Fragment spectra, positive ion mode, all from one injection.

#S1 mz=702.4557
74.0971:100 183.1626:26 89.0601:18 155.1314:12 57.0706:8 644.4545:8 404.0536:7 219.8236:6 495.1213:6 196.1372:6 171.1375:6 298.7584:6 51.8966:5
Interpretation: By mass alone: 89.0601 C4H9O2+, 74.0971 C4H12N+, 57.0706 C4H9+. Commonly read as 89.0601 (polyethylene glycol unit), though other structures fit. No formula scored well. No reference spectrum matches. Elutes at 5.7 min.

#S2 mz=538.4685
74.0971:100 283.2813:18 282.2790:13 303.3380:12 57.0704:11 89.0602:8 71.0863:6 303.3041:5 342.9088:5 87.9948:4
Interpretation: Best ion formula, uncertain: C29H64NO7+. A better scan would help confirm this. Elutes at 5.7 min.
Annotated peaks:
- 282.2790 C18H36NO+
- 71.0863 C5H11+
- 57.0704 C4H9+

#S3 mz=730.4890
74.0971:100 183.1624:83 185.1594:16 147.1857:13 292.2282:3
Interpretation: By mass alone: 74.0971 C4H12N+. Formula candidates: C42H68NO9+ 0.54. If right, neutral C42H67NO9, [M+H]+. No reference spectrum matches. Elutes at 5.7 min.

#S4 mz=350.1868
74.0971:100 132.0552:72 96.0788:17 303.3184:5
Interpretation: By mass alone: 132.0552 C7H6N3+, 74.0971 C4H12N+. No formula scored well. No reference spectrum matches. Elutes at 5.8 min.

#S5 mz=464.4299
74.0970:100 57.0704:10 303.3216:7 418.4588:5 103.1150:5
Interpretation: By mass alone: 74.0970 C4H12N+, 57.0704 C4H9+. No formula scored well. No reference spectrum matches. Elutes at 5.7 min.

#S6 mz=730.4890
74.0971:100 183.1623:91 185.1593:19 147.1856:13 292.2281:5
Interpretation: By mass alone: 74.0971 C4H12N+. Formula candidates: C42H68NO9+ 0.48. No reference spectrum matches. Elutes at 5.8 min.

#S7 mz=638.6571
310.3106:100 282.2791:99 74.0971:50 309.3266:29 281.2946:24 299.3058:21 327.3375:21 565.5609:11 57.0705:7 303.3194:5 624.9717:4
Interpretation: By mass alone: 74.0971 C4H12N+, 57.0705 C4H9+. Formula candidates: C40H84N3O2+ 0.19. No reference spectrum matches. Elutes at 5.8 min.

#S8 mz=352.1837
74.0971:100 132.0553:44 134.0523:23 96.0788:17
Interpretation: By mass alone: 132.0553 C7H6N3+, 74.0971 C4H12N+. No formula scored well. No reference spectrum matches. Elutes at 5.8 min.

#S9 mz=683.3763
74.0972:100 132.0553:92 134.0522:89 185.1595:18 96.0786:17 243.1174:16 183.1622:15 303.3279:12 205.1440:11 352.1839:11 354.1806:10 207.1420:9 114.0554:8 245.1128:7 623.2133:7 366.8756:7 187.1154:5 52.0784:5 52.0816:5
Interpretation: By mass alone: 132.0553 C7H6N3+, 114.0554 C5H8NO2+, 74.0972 C4H12N+. No formula scored well. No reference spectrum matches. Elutes at 5.8 min.

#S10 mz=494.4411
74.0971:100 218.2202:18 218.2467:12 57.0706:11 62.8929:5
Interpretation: By mass alone: 74.0971 C4H12N+, 57.0706 C4H9+. No formula scored well. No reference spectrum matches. Elutes at 5.8 min.

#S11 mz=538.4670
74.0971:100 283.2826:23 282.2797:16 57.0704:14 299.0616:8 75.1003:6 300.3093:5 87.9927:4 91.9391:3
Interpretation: Best ion formula, uncertain: C29H64NO7+. A better scan would help confirm this. Elutes at 5.8 min.
Annotated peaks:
- 282.2797 C18H36NO+
- 57.0704 C4H9+

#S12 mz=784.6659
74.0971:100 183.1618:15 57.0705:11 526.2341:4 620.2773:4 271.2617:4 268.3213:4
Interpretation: By mass alone: 74.0971 C4H12N+, 57.0705 C4H9+. No formula scored well. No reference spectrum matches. Elutes at 5.7 min.

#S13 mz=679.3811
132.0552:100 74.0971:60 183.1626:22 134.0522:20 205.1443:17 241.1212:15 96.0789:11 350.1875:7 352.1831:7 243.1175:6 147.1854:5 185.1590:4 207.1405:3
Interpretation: By mass alone: 132.0552 C7H6N3+, 74.0971 C4H12N+. No formula scored well. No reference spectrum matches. Elutes at 5.8 min.

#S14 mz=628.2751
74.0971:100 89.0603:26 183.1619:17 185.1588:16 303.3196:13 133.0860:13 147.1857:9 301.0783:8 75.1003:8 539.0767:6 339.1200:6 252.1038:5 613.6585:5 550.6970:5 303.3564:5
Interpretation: By mass alone: 89.0603 C4H9O2+, 74.0971 C4H12N+. Commonly read as 89.0603 (polyethylene glycol unit), though other structures fit. No formula scored well. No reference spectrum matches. Elutes at 5.7 min.

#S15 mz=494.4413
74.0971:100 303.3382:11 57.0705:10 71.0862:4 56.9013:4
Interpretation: By mass alone: 74.0971 C4H12N+, 57.0705 C4H9+. No formula scored well. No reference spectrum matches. Elutes at 5.7 min.

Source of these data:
Run type: blank
Title: ChemProp2-Xenobiotic Metabolism
MassIVE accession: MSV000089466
